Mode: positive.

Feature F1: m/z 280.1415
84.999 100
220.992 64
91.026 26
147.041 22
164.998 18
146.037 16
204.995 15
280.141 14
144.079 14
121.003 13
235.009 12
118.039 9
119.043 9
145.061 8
By mass alone: 145.061 C5H9N2O3+, 118.039 C6H4N3+. Retention 1.8 min.

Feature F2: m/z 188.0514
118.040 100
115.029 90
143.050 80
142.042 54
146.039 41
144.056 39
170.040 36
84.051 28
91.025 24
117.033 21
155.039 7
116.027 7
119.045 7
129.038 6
Neutral losses: H2O to 170.040. Retention 1.8 min.

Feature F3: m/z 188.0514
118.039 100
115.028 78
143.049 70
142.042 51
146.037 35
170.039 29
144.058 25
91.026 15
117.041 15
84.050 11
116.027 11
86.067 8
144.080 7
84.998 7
No annotation. Retention 1.9 min.

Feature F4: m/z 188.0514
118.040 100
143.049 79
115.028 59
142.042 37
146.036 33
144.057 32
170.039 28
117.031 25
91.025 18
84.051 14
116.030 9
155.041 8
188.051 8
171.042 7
Neutral losses: H2O to 170.039. Retention 1.9 min.

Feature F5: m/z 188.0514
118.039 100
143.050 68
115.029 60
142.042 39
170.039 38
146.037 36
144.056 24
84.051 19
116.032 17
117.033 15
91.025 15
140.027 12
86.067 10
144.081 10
No annotation. Retention 2.0 min.

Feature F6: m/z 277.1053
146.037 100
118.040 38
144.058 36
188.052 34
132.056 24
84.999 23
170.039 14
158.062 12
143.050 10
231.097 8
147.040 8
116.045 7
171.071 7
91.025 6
Reads as calcium adduct ion (CaC13H21N2S+). Estimated probability 0.50. Retention 2.0 min.

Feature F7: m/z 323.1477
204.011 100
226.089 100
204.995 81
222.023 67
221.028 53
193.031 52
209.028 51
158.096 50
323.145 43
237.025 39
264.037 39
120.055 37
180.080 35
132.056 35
By mass alone: 158.096 C11H12N+, 120.055 C6H6N3+. Retention 2.1 min.

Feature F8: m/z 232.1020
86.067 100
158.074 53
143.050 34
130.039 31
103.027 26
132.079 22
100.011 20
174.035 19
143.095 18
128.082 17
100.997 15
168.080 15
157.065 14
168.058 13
By mass alone: 128.082 C5H10N3O+. Retention 2.1 min.

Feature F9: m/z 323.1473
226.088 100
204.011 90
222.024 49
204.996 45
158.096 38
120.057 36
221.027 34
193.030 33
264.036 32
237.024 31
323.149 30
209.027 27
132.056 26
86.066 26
By mass alone: 158.096 C11H12N+. Retention 2.1 min.

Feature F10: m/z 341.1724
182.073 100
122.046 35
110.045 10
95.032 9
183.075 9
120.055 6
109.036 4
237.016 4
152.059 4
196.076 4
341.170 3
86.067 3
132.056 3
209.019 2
Ranked ion formulas (unconfirmed): C17H21N6O2+ (score 0.09, explains 62%). By mass alone: 120.055 C6H6N3+. Retention 2.1 min.

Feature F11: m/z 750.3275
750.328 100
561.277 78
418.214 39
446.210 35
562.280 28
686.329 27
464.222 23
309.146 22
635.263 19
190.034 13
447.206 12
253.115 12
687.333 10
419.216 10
Ranked ion formulas (unconfirmed): C36H52N3O12S+ (score 0.08, explains 100%). Retention 2.1 min.

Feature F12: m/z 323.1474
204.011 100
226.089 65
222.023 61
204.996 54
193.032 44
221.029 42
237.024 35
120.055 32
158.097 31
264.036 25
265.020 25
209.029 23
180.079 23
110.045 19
By mass alone: 158.097 C11H12N+, 120.055 C6H6N3+. Retention 2.1 min.

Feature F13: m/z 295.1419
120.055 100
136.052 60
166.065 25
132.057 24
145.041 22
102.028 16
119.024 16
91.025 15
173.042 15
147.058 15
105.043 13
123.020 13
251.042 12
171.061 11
By mass alone: 120.055 C6H6N3+. Retention 2.2 min.

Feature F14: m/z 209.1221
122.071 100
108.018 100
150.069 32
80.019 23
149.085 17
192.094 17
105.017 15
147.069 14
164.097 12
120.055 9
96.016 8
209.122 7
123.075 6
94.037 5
Unassigned. Retention 2.2 min.

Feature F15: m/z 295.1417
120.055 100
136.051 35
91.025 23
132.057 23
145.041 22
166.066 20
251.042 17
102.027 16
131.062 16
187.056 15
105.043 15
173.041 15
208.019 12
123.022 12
By mass alone: 120.055 C6H6N3+. Retention 2.2 min.

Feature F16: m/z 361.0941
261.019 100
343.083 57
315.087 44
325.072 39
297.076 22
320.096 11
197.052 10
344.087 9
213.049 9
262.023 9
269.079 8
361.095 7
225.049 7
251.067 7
Neutral losses: H2O to 343.083, 2 H2O to 325.072, CH2O2 to 315.087. Retention 2.4 min.

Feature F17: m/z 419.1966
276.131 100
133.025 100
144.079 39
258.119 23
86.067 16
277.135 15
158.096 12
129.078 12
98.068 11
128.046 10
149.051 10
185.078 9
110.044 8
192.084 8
By mass alone: 158.096 C11H12N+. Retention 2.4 min.

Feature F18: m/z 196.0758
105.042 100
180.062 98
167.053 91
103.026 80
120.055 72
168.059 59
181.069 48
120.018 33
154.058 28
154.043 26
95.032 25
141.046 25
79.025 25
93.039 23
By mass alone: 120.055 C6H6N3+. Retention 2.4 min.

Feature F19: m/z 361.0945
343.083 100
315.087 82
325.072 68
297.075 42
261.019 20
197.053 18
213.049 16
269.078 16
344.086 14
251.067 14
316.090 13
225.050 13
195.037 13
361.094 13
Neutral losses: H2O to 343.083, 2 H2O to 325.072, CH2O2 to 315.087. Retention 2.4 min.

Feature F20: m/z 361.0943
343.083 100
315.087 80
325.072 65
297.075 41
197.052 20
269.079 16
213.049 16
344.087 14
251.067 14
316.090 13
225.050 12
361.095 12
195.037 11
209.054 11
Neutral losses: H2O to 343.083, 2 H2O to 325.072, CH2O2 to 315.087. Retention 2.5 min.

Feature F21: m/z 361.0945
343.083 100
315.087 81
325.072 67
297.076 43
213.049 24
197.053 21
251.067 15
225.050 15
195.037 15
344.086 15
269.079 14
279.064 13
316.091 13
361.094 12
Neutral losses: H2O to 343.083, 2 H2O to 325.072, CH2O2 to 315.087. Retention 2.5 min.

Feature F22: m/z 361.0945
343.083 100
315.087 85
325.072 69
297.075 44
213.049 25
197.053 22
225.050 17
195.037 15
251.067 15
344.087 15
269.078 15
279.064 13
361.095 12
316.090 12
Neutral losses: H2O to 343.083, 2 H2O to 325.072, CH2O2 to 315.087. Retention 2.5 min.

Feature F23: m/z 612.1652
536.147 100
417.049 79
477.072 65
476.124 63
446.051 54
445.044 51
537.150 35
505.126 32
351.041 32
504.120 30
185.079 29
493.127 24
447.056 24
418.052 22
Unassigned. Retention 2.6 min.

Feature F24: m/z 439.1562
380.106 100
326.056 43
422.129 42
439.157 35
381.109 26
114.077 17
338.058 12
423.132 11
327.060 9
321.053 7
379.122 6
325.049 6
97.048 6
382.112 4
Tentative composition C21H23N6O3S+. Estimated probability 0.53. Retention 2.7 min.
Peak assignments: 439.157 C21H23N6O3S+ precursor; 422.129 C21H20N5O3S+; 380.106 C20H18N3O3S+; 379.122 C20H19N4O2S+; 326.056 C14H10N6O2S+•; 325.049 C14H9N6O2S+

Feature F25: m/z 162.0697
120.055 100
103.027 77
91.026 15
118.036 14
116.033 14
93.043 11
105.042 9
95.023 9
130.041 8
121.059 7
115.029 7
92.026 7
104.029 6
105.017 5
Unknown. Retention 2.8 min.

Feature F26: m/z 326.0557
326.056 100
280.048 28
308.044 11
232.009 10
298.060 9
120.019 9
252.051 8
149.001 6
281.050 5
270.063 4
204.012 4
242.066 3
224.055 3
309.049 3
Neutral losses: H2O to 308.044, CO to 298.060, CH2O2 to 280.048. Retention 2.8 min.

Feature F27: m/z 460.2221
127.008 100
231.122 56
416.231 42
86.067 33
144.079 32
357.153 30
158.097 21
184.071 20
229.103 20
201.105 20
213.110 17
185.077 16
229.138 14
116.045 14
Neutral losses: CO2 to 416.231. By mass alone: 158.097 C11H12N+. Retention 2.8 min.

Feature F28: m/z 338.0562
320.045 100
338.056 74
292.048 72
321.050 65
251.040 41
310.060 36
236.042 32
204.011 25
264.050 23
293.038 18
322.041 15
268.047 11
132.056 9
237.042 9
Neutral losses: H2O to 320.045, CO to 310.060. Retention 2.9 min.

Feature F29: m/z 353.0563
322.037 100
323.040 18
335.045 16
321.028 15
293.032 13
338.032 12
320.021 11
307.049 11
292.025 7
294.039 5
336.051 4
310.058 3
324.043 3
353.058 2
Neutral losses: H2O to 335.045, CH2O2 to 307.049. Retention 3.0 min.

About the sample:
Source: Boletopsis grisea group
Mass spectrometer: impact HD
Extract: methanol
Setting: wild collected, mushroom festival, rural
Material: mushroom fruiting body tissue
Dataset: Mount Pisgah Mushrooms 2019 Samples
Repository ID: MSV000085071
